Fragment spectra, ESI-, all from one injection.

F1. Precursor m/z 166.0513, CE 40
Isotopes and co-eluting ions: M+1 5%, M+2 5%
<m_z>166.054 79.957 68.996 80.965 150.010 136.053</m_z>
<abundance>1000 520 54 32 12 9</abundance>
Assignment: C5H12NO3S-; most likely C5H13NO3S as [M-H]-. No structure assigned. Retention 1352 s.
Annotated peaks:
166.054 = C5H12NO3S- (precursor)
80.965 = HO3S-
Possible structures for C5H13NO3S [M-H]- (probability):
5-aminopentane-1-sulfonic acid, NCCCCCS(=O)(=O)O 5%
2-(propylamino)ethanesulfonic acid, CCCNCCS(=O)(=O)O 5%
2-methyl-1-(methylamino)propane-1-sulfonic acid, CNC(C(C)C)S(=O)(=O)O 4%
3-amino-2-methylbutane-2-sulfonic acid, CC(N)C(C)(C)S(=O)(=O)O 4%
none of these 82%

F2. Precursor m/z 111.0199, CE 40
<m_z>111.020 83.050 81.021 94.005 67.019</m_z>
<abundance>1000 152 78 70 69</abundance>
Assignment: C4H3N2O2-; most likely C4H4N2O2 as [M-H]-. No structure assigned. The spectrum may be mixed. Retention 1351 s.

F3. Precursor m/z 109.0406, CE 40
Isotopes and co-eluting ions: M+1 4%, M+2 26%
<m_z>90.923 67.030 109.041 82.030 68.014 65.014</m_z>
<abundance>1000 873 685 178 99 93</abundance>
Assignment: C5H5N2O-; most likely C5H6N2O as [M-H]-. No structure assigned. Retention 1348 s.
Annotated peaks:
109.041 = C5H5N2O- (precursor)
82.030 = C4H4NO-
68.014 = C3H2NO-
67.030 = C3H3N2-
65.014 = C3HN2-
Possible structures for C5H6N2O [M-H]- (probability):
1-Acetylimidazole, CC(=O)n1ccnc1 30%
1-acetylaziridine-2-carbonitrile, CC(=O)N1CC1C#N 10%
N-[(Z)-2-cyanoethenyl]acetamide, CC(=O)NC=CC#N 7%
N-(1-cyanoethenyl)acetamide, C=C(C#N)NC(C)=O 4%
none of these 49%

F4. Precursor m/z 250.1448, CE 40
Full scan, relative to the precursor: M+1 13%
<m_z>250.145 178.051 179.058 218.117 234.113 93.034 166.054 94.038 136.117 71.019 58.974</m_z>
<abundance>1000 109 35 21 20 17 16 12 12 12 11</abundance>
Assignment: C14H20NO3-; most likely C14H21NO3 as [M-H]-. No structure assigned. Retention 1343 s.
Annotated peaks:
250.145 = C14H20NO3- (precursor)
234.113 = C13H16NO3-
179.058 = C9H9NO3-•
178.051 = C9H8NO3-
93.034 = C6H5O-

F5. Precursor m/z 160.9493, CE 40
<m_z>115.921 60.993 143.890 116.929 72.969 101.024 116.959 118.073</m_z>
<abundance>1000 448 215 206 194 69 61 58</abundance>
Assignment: Likely inorganic or metal-containing ion. The spectrum may be mixed. Retention 1349 s.

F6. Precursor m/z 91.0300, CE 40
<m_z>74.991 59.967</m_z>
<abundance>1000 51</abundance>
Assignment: Best ion formula, uncertain: C5H3N2-. Possibly formed in the source. Some main peaks are unassigned, so the spectrum may be mixed. The spectrum may be mixed. Retention 1352 s.

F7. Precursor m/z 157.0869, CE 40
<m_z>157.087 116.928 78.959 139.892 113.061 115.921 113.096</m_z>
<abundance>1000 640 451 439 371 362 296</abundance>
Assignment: C8H13O3-; most likely C8H14O3 as [M-H]-. No structure assigned. The spectrum may be mixed. Retention 1334 s.

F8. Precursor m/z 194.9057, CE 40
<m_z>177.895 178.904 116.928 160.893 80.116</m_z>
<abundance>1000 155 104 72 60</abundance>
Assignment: Likely inorganic or metal-containing ion. Retention 1342 s.

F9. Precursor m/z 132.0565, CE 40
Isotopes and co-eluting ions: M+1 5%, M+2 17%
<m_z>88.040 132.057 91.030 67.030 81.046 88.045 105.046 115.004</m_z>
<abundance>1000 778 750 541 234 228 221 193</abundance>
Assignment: C7H6N3-; most likely C7H7N3 as [M-H]-. No structure assigned. Retention 1352 s.

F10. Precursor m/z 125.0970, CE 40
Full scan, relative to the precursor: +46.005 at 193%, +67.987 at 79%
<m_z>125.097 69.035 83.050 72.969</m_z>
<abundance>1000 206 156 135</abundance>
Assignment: C8H13O-; most likely C8H14O as [M-H]-. No structure assigned. Retention 1339 s.
Annotated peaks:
125.097 = C8H13O- (precursor)
83.050 = C5H7O-
69.035 = C4H5O-

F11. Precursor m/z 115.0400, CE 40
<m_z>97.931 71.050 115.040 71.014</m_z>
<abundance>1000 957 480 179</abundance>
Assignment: C5H7O3-; most likely C5H8O3 as [M-H]-. No structure assigned. The spectrum may be mixed. Retention 1351 s.
Annotated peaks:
115.040 = C5H7O3- (precursor)
71.050 = C4H7O-
71.014 = C3H3O2-
Possible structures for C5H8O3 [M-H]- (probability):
5-oxopentanoate, O=CCCCC(=O)O 15%
4-hydroxypent-2-enoic acid, CC(O)C=CC(=O)O 7%
3-hydroxypent-3-enoic acid, CC=C(O)CC(=O)O 7%
none of these 71%

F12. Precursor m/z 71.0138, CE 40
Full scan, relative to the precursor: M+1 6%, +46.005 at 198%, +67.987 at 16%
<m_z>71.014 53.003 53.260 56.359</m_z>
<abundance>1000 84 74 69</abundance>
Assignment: Ion formula C3H3O2-; adduct and structure open. Possibly formed in the source. Retention 1353 s.

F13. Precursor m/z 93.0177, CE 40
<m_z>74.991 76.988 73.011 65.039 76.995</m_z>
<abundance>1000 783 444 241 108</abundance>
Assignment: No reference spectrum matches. No confident formula. Precursor loses HF to 73.011. The spectrum may be mixed. Retention 1349 s.

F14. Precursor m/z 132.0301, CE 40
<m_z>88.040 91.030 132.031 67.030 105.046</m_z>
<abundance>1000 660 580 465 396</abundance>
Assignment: Ion formula C4H6NO4-; adduct and structure open. The spectrum may be mixed. Retention 1340 s.

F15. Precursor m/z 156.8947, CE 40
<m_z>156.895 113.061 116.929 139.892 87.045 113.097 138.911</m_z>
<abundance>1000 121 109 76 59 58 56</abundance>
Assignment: Likely inorganic or metal-containing ion. The spectrum may be mixed. Retention 1350 s.

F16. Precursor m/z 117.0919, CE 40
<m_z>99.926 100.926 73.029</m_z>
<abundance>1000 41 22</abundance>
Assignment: Best ion formula, uncertain: C6H13O2-. The spectrum may be mixed. Retention 1350 s.

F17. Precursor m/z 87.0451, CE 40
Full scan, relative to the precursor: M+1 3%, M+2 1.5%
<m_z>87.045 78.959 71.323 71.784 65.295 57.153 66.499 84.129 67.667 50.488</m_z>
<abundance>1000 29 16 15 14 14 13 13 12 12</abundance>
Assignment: Ion formula C4H7O2-; adduct and structure open. This ion alone may not settle the call. Retention 1352 s.

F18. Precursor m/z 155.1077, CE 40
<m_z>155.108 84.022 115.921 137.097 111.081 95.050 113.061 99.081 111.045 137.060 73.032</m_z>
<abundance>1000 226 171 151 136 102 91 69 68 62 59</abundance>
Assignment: Tentatively 4-Hydroxynonenal, CCCCCC(O)C=CC=O or a related isomer (C9H16O2, [M-H]-). The spectrum may be mixed. Retention 1339 s.
Annotated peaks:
155.108 = C9H15O2- (precursor)
137.097 = C9H13O-
113.061 = C6H9O2-
111.081 = C7H11O-
111.045 = C6H7O2-
99.081 = C6H11O-
95.050 = C6H7O-
Possible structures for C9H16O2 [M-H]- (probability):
4-Hydroxynonenal, CCCCCC(O)C=CC=O 35%
none of these 65%

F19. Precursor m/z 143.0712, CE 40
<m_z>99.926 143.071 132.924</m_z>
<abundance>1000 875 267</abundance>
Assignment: Ion formula C7H11O3-; adduct and structure open. A better scan would help confirm this. The spectrum may be mixed. Retention 1332 s.

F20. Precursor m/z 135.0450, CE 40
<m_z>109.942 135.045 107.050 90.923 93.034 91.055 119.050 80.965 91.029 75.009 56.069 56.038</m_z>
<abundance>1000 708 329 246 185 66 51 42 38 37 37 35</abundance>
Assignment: C8H7O2-; most likely C8H8O2 as [M-H]-. No structure assigned. The spectrum may be mixed. Retention 1352 s.

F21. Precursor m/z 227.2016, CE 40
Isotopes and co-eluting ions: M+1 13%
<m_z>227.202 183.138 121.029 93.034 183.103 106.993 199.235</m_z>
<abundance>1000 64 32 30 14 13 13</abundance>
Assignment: C14H27O2-; most likely C14H28O2 as [M-H]-. No structure assigned. Retention 1344 s.

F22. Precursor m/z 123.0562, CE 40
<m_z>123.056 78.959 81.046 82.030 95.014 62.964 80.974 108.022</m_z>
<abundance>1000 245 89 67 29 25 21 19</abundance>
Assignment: C6H7N2O-; most likely C6H8N2O as [M-H]-. No structure assigned. Retention 1333 s.

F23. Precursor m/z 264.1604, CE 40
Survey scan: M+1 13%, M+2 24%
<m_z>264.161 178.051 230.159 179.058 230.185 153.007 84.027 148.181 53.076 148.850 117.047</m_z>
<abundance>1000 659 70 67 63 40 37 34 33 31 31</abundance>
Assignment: C15H22NO3-; most likely C15H23NO3 as [M-H]-. No structure assigned. A better scan would help confirm this. Retention 1353 s.
Annotated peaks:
264.161 = C15H22NO3- (precursor)
179.058 = C9H9NO3-•
178.051 = C9H8NO3-

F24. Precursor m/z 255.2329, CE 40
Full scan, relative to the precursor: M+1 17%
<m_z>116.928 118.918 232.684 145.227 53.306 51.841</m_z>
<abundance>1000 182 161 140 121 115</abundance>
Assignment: Ion formula C16H31O2-; adduct and structure open. A better scan would help confirm this. Some main peaks are unassigned, so the spectrum may be mixed. Retention 1350 s.

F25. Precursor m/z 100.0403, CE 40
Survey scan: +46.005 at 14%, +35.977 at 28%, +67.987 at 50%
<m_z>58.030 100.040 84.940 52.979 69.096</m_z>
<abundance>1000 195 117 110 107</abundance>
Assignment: C4H6NO2-; most likely C4H7NO2 as [M-H]-. No structure assigned. Retention 1352 s.
Annotated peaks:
100.040 = C4H6NO2- (precursor)
58.030 = C2H4NO-
Possible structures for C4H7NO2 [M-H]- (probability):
Diacetamide, CC(=O)NC(C)=O 35%
none of these 65%

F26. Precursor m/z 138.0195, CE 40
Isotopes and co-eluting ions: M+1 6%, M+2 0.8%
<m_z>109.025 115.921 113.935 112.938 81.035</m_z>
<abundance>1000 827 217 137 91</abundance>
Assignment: C6H4NO3-; most likely C6H5NO3 as [M-H]-. No structure assigned. Some main peaks are unassigned, so the spectrum may be mixed. Retention 1335 s.

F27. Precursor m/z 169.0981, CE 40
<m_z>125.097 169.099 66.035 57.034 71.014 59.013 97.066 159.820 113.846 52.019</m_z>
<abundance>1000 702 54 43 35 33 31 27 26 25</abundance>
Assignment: Ion formula C8H13N2O2-; adduct and structure open. The spectrum may be mixed. Retention 1342 s.

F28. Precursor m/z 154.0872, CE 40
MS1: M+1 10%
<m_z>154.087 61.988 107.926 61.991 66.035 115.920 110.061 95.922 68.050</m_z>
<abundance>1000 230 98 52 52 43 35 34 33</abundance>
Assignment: Best ion formula, uncertain: C8H12NO2-. Retention 1346 s.

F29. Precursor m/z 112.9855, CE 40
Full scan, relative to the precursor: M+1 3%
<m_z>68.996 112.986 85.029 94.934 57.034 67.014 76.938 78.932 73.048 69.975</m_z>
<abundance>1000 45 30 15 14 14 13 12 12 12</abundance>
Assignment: [M-H]- of C2HF3O2, probably Trifluoroacetic acid, O=C(O)C(F)(F)F. Retention 1343 s.
Annotated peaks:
112.986 = C2F3O2- (precursor)
68.996 = CF3-
Possible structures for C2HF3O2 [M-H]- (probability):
Trifluoroacetic acid, O=C(O)C(F)(F)F 82%
none of these 18%

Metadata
Acquired on: Thermo Q Exactive HF-X Orbitrap
Preparation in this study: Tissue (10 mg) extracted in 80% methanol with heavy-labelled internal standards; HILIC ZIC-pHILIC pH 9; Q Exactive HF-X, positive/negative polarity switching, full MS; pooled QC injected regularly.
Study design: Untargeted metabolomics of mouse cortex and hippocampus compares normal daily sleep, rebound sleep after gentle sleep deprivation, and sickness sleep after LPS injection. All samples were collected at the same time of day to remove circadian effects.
Run type: pooled QC
Method: data-dependent MS/MS, negative mode
This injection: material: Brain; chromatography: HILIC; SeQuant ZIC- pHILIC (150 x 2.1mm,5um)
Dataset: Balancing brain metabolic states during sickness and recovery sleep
